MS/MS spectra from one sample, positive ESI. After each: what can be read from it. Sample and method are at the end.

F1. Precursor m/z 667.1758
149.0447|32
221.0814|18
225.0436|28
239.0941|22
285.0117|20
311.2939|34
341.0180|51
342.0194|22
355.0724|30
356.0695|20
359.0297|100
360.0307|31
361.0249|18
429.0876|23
Reads as siloxane background ion. Retention time: 10.1 min.

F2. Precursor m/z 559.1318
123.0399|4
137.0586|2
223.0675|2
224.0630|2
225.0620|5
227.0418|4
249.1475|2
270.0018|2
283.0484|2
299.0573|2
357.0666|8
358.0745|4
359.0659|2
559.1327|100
Reads as siloxane background ion. A better scan would help confirm this. Retention time: 9.0 min.

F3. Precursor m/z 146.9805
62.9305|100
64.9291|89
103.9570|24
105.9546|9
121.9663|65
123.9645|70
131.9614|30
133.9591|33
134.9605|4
Reads as inorganic or metal-containing ion. Retention time: 8.3 min.

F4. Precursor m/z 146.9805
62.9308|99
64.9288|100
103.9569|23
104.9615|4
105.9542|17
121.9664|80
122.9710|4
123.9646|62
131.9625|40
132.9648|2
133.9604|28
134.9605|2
Reads as inorganic or metal-containing ion. Retention time: 10.4 min.

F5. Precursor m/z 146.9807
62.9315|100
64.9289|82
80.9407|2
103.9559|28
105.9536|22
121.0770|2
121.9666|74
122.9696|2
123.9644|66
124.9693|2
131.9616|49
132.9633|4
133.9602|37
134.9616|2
Reads as inorganic or metal-containing ion. Retention time: 9.9 min.

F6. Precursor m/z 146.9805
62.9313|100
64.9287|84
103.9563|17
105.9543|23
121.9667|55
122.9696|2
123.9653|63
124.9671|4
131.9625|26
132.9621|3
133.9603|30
Reads as inorganic or metal-containing ion. Retention time: 10.9 min.

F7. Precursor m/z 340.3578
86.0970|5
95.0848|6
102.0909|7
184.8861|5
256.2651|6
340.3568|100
Likely formula C22H45NO ([M+H]+, ion C22H46NO+). Retention time: 10.3 min.
Peak assignments: 86.0970 = C5H12N+; 95.0848 = C7H11+; 102.0909 = C5H12NO+; 256.2651 = C16H34NO+ loss of C6H12; 340.3568 = C22H46NO+ (precursor)
Candidates for C22H45NO [M+H]+, with the chance of each: Docosanamide, CCCCCCCCCCCCCCCCCCCCCC(N)=O (30%); N-hexylhexadecanamide, CCCCCCCCCCCCCCCC(=O)NCCCCCC (10%); N-heptadecan-9-yloxypentan-1-imine, CCCCC=NOC(CCCCCCCC)CCCCCCCC (4%); not listed (56%)

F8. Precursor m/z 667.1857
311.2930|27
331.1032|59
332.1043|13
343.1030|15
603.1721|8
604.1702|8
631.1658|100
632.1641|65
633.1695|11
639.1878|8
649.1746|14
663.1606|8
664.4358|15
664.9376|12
Mass differences fit H2O to 649.1746, 2 H2O to 631.1658. Retention time: 9.5 min.

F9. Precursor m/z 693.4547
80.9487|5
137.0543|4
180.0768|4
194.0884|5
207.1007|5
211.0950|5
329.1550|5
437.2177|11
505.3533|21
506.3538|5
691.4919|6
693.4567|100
Ion formula C37H66NaO10+; adduct and structure open. A better scan would help confirm this. Retention time: 9.5 min.

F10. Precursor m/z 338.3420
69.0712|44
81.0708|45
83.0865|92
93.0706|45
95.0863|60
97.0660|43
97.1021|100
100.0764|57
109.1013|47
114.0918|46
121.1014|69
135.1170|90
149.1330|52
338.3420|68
Likely formula C22H43NO ([M+H]+, ion C22H44NO+). Class: Fatty Acyls. Retention time: 9.7 min.
Peak assignments: 81.0708 = C6H9+; 83.0865 = C6H11+; 93.0706 = C7H9+; 95.0863 = C7H11+; 97.0660 = C6H9O+; 97.1021 = C7H13+; 100.0764 = C5H10NO+; 109.1013 = C8H13+; 114.0918 = C6H12NO+; 121.1014 = C9H13+; 135.1170 = C10H15+; 149.1330 = C11H17+ loss of C11H27NO; 338.3420 = C22H44NO+ (precursor)

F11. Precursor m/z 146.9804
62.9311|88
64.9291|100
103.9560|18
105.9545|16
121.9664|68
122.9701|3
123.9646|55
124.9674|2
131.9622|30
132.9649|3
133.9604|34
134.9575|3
Reads as inorganic or metal-containing ion. Retention time: 9.4 min.

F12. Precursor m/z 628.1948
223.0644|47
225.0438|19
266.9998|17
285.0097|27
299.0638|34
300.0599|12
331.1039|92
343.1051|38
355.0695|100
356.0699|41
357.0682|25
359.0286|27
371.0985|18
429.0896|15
Reads as siloxane background ion. Retention time: 9.6 min.

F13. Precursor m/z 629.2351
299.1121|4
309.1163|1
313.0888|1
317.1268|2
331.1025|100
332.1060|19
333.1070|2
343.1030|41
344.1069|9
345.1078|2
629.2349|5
Candidate ion formulas, none certain: C31H37N2O12+, score 0.15. Retention time: 9.4 min.

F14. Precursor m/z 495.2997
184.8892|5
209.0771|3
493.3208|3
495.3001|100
Tentative composition C33H39N2O2+. A better scan would help confirm this. Retention time: 9.8 min.

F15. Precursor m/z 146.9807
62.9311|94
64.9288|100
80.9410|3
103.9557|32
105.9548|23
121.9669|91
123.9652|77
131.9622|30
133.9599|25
Reads as inorganic or metal-containing ion. Retention time: 8.9 min.

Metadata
Organism: Homo sapiens
Mass spectrometer: maXis
Preparation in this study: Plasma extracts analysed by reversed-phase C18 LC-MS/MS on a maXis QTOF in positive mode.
Material: blood plasma
Method: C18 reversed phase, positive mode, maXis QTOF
Title: ONR - Human-Plasma - QTOF
MassIVE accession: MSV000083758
